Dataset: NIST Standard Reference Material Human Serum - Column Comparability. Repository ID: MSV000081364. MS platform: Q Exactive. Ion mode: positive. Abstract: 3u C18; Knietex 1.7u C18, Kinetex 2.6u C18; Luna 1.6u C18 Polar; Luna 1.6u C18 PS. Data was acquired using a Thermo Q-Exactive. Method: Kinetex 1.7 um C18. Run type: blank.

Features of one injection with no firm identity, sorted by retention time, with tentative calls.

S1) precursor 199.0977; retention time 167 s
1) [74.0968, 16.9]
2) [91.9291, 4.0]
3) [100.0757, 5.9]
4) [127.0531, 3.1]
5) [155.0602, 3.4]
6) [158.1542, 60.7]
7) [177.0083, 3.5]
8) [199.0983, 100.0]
No annotation.

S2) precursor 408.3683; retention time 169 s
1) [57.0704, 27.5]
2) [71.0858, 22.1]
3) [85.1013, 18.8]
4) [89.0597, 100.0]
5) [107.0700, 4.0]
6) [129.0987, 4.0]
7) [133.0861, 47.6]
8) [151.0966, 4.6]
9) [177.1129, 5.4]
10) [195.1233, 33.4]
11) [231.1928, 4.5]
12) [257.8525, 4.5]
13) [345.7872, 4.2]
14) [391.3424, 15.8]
[M+NH4]+ of C22H46O5; a weak lead is 2-[2-[2-(2-tetradecoxyethoxy)ethoxy]ethoxy]ethanol, CCCCCCCCCCCCCCOCCOCCOCCOCCO or something close to it. Likely class: Organooxygen compounds.
Fragment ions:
m/z 57.0704 C4H9+
m/z 71.0858 C5H11+
m/z 85.1013 C6H13+
m/z 107.0700 C4H11O3+
m/z 151.0966 C6H15O4+
m/z 195.1233 C8H19O5+
m/z 391.3424 C22H47O5+ (NH3 lost)
Ranked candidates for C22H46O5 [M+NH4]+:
2-[2-[2-(2-tetradecoxyethoxy)ethoxy]ethoxy]ethanol, CCCCCCCCCCCCCCOCCOCCOCCOCCO (0.46)
not listed (0.54)

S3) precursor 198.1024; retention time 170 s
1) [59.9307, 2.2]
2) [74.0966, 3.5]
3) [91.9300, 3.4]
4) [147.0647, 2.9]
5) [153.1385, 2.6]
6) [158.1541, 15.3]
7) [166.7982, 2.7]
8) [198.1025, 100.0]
Not annotated.

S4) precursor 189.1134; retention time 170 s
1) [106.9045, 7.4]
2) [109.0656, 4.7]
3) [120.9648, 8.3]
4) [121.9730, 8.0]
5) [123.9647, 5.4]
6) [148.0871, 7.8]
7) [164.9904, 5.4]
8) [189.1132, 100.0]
Likely inorganic or metal-containing ion. A better scan would help confirm this.

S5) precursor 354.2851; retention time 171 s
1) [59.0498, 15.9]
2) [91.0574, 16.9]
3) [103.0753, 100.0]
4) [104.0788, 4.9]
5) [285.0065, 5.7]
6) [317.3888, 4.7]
Ion C17H40NO6+, likely [M+NH4]+ of C17H36O6; structure open. Likely class: Organooxygen compounds.
Fragment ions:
m/z 59.0498 C3H7O+
m/z 103.0753 C5H11O2+
Ranked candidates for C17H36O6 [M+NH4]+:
CCCCOCCOCCOCOCCOCCOCCCC (0.21)
CCCCCCOCCOCCOCCOCCOCCOC (0.07)
not listed (0.72)

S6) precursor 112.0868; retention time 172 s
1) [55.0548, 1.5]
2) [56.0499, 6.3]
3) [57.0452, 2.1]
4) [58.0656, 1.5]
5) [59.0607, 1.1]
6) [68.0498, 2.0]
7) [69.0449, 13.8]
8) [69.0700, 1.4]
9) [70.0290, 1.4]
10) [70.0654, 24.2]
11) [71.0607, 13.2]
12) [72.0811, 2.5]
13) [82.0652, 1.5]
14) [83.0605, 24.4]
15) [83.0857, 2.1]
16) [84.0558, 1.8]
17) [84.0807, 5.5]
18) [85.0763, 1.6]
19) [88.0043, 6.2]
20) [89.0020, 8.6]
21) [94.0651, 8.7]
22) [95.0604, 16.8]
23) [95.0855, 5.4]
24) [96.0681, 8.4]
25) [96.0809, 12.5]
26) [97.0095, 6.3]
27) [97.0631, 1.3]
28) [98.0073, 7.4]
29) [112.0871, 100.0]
Losses from the precursor: NH3 to 95.0604. Candidate ion formulas, none certain: C5H10N3+, score 0.67. If right, neutral C5H9N3, [M+H]+. Assuming C5H10N3+: fragments: 95.0604 C5H7N2+, 85.0763 C4H9N2+, 84.0558 C3H6N3+, 83.0605 C4H7N2+, 72.0811 C4H10N+, 71.0607 C3H7N2+, 70.0654 C4H8N+, 69.0449 C3H5N2+, 68.0498 C4H6N+, 59.0607 C2H7N2+, 58.0656 C3H8N+, 57.0452 C2H5N2+, 56.0499 C3H6N+, 55.0548 C4H7+. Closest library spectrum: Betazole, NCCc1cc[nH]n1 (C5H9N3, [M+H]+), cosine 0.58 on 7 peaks; too weak to name it.

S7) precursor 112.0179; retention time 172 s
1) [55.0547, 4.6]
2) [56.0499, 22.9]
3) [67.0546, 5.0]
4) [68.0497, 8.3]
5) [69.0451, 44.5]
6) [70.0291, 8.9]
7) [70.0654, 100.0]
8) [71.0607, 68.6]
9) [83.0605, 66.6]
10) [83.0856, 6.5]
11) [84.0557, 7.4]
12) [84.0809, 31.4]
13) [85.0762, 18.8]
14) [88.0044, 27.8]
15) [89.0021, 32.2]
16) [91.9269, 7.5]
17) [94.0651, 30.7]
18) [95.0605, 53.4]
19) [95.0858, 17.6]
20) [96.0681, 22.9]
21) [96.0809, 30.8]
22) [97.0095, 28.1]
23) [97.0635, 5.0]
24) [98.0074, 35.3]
Not annotated.

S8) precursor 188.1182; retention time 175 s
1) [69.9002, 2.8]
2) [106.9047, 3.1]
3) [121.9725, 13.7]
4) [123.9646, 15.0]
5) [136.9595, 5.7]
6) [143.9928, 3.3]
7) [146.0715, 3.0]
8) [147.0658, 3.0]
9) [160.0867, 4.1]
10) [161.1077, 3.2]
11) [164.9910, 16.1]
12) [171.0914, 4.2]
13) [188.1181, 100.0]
Losses from the precursor: NH3 to 171.0914, HCN to 161.1077, C2H4 to 160.0867, C3H6 to 146.0715.

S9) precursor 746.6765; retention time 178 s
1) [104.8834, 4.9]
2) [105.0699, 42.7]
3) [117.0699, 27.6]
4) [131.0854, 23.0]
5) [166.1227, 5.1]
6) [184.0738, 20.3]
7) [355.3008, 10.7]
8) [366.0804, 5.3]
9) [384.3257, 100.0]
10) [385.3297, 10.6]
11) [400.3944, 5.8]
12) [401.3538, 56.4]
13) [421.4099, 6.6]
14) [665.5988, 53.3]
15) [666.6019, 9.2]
Candidate ion formulas, none certain: C44H93NO5P+, score 0.20.

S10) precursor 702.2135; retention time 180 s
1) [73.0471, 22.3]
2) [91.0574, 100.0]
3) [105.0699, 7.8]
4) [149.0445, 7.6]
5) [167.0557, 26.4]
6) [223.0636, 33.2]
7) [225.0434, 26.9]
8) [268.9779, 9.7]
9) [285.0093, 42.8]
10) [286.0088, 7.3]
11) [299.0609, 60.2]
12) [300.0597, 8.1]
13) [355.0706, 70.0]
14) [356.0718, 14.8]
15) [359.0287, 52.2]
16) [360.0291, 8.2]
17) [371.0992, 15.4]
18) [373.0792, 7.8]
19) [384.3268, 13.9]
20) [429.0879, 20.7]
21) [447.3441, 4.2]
Likely siloxane background ion.

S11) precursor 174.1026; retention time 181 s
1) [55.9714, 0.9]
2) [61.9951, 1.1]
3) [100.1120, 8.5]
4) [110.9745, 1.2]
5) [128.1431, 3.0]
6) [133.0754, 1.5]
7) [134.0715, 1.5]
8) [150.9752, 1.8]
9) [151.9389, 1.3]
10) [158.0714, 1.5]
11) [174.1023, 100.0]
Unassigned.

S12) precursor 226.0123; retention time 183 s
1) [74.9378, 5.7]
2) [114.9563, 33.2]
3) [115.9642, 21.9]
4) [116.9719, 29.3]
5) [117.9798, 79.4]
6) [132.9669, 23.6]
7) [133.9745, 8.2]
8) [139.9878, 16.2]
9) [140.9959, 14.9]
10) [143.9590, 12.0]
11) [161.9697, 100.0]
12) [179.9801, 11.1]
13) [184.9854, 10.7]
Likely inorganic or metal-containing ion.

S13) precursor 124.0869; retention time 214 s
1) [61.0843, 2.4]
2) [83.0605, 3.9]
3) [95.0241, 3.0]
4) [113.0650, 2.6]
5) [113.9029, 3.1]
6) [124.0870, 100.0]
The ion is C6H10N3+.

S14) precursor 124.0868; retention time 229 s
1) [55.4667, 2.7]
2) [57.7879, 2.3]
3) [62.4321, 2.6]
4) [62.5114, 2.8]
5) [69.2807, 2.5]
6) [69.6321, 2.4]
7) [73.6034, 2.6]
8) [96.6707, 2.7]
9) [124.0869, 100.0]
The ion is C6H10N3+. A better scan would help confirm this.

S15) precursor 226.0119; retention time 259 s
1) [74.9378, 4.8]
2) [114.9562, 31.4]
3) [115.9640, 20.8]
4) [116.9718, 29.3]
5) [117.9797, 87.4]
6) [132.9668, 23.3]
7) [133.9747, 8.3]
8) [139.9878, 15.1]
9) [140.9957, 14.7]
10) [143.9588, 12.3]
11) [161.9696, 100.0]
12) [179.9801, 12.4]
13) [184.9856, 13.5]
Likely inorganic or metal-containing ion.
